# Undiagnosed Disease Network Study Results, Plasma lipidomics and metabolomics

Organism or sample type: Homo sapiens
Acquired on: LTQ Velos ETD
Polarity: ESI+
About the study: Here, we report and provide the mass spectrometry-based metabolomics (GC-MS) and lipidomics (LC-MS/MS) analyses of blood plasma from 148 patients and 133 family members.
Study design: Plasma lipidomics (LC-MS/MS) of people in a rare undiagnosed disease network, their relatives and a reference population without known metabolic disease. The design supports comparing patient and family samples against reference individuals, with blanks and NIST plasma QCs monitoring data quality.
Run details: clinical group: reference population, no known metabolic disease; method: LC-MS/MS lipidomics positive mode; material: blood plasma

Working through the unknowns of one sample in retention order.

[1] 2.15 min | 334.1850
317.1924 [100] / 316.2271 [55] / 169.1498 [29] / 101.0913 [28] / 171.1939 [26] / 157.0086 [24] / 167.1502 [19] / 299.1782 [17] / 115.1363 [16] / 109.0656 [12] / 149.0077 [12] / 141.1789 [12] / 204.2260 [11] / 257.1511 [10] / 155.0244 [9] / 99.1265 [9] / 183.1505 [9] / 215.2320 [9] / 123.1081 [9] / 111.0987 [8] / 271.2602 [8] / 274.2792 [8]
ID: Composition C15H28NO7+; not identified further. This scan alone may not settle the call. Much of the strong signal is not assigned to this ion.

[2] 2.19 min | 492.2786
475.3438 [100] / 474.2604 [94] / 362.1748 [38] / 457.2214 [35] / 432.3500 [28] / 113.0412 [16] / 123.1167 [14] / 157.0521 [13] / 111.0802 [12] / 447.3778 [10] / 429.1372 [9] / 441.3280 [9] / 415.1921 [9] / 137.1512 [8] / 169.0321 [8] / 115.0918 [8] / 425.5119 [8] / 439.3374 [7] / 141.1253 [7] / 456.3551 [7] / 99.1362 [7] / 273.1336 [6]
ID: Composition C23H42NO10+; not identified further. This scan alone may not settle the call. Much of the strong signal is not assigned to this ion.

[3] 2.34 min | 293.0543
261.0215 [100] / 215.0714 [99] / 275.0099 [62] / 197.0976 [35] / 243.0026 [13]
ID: Reads as inorganic or metal-containing ion. This scan alone may not settle the call. (p = 0.78)

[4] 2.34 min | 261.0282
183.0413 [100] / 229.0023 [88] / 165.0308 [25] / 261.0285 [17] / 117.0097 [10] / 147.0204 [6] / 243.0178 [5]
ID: Reads as metal adduct ion. (p = 0.72)

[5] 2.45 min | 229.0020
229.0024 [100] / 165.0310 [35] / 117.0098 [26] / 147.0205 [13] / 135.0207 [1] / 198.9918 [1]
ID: Ion formula probably C5H11O6P2+. (p = 0.58).
Assigned peaks: 135.0207 C4H8O3P+ (CH3O3P lost) | 147.0205 C5H8O3P+ (H3O3P lost) | 198.9918 C4H9O5P2+ (CH2O lost) | 229.0024 C5H11O6P2+ precursor
Ranked candidates for C5H10O6P2 [M+H]+: OP1OCC2(CO1)COP(O)OC2: 0.36 | OP(O)OCC12COP(OC1)OC2: 0.09 | O=P(O)(O)CC12COP(OC1)OC2: 0.03 | none of these: 0.52

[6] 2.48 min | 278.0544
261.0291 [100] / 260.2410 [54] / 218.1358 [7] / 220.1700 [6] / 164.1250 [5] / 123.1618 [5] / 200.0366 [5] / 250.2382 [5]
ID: Ion formula probably C6H18NO7P2+. (p = 0.52).
Assigned peaks: 261.0291 C6H15O7P2+ (NH3 lost)

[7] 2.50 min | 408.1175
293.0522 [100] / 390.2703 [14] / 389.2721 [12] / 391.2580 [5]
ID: Candidate ion formulas, none certain: C16H21F3N3O4S+ 0.92. If right, neutral C16H20F3N3O4S, [M+H]+. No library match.

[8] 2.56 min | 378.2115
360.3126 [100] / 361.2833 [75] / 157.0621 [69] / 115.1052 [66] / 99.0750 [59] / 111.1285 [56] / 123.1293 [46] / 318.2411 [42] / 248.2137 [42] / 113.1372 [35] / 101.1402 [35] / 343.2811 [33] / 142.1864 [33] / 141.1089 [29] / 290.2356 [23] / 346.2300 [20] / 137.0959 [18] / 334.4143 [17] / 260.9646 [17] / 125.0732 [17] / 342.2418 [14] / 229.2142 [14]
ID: Ion formula probably C17H32NO8+. This ion alone may not settle the call.

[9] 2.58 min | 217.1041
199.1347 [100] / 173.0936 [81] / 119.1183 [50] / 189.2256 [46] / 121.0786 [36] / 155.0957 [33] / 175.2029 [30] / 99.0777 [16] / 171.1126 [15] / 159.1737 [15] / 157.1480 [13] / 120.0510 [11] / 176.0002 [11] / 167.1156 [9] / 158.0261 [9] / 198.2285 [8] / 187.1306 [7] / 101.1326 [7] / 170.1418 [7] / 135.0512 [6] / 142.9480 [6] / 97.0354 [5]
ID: Fragments with one fitting formula: 171.1126 C8H15N2O2+. No formula scored well. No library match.

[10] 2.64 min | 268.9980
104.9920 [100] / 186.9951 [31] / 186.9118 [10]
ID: Ion formula probably C10H7Cl2N4O+. This scan alone may not settle the call. Much of the strong signal is not assigned to this ion.

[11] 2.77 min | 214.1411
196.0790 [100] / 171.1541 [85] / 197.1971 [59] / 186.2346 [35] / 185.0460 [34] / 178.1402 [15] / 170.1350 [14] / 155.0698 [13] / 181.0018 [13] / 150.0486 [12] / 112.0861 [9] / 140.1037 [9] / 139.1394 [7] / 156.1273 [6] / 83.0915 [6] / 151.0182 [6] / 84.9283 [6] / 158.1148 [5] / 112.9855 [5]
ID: No formula scored well. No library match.

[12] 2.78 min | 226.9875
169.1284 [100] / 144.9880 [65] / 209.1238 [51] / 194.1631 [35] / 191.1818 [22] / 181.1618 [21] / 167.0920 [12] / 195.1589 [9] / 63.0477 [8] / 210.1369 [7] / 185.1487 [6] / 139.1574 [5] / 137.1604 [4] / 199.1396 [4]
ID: Likely salt cluster ion: C4H7O5Na4+. This scan alone may not settle the call. (p = 0.95)

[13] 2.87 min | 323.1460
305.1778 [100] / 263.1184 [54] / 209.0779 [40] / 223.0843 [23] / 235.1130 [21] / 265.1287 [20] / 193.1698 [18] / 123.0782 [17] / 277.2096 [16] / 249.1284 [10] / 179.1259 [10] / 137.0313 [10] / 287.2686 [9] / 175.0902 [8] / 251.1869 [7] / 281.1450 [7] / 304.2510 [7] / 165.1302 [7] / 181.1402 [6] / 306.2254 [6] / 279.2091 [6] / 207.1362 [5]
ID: Ion formula probably C15H24NaO6+. This scan alone may not settle the call.

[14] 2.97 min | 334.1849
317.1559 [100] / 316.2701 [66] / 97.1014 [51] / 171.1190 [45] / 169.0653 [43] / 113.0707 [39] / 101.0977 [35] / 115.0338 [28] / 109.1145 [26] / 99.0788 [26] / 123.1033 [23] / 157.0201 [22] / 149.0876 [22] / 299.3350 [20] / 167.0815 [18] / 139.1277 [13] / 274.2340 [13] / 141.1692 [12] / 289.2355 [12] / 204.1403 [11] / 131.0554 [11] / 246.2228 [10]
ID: Composition C15H28NO7+; not identified further. This scan alone may not settle the call.

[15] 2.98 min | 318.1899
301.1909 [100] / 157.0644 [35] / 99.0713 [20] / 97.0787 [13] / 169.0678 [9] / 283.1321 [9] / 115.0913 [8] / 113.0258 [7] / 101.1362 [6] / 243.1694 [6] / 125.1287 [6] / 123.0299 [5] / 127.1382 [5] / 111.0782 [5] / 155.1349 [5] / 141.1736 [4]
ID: Composition C15H28NO6+; not identified further. This scan alone may not settle the call.

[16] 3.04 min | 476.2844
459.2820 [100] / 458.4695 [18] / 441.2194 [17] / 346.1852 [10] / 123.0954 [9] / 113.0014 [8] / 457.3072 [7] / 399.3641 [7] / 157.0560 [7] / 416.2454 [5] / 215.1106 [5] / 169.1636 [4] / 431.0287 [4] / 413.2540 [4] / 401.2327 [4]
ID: Ion formula probably C23H42NO9+. This scan alone may not settle the call. (p = 0.73).
Assigned peaks: 346.1852 C16H28NO7+ (C7H14O2 lost) | 413.2540 C22H37O7+ (CH5NO2 lost) | 459.2820 C23H41NO8+•

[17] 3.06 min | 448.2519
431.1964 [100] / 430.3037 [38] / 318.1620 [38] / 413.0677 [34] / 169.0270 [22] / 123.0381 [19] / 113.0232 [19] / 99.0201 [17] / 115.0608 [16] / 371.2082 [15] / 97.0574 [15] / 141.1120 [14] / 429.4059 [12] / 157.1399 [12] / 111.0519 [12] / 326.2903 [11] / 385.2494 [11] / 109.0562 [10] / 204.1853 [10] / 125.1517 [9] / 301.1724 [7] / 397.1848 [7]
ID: Fragments with one fitting formula: 113.0232 C5H5O3+. No formula scored well. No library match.

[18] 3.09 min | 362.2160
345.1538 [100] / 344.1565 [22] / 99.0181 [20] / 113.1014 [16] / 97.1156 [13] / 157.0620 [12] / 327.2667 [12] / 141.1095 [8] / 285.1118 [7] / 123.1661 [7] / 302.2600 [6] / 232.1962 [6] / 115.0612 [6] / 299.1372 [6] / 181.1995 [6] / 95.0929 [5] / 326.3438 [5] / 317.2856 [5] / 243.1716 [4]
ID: Composition C17H32NO7+; not identified further. This scan alone may not settle the call. Much of the strong signal is not assigned to this ion.

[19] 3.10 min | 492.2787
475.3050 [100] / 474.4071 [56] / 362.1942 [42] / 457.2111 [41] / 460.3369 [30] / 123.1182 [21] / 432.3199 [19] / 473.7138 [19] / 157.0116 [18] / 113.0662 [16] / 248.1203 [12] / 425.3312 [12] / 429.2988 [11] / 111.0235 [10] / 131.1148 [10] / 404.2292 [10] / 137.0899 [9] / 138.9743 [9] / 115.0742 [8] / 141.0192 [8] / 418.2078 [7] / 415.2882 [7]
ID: Composition C23H42NO10+; not identified further. This scan alone may not settle the call.

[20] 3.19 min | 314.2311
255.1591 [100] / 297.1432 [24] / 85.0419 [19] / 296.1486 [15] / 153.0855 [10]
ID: Ion formula probably C17H32NO4+. (p = 0.76).
Assigned peaks: 255.1591 C14H23O4+ (C3H9N lost)

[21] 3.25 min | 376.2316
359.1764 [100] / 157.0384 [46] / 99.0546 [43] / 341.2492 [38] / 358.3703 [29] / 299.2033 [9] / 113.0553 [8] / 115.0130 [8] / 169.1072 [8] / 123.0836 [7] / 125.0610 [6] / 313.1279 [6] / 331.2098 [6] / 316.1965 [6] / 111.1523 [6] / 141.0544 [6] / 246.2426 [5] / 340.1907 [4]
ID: Composition C18H34NO7+; not identified further. This scan alone may not settle the call. Much of the strong signal is not assigned to this ion.

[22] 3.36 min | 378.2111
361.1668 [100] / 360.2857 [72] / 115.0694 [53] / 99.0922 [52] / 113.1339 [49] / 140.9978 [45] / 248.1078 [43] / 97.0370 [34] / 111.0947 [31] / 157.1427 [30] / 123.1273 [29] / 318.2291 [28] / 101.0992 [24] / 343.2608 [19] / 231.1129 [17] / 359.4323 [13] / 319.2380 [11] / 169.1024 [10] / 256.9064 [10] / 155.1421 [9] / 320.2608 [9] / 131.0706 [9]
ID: Fragments with one fitting formula: 131.0706 C6H11O3+. No formula scored well. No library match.
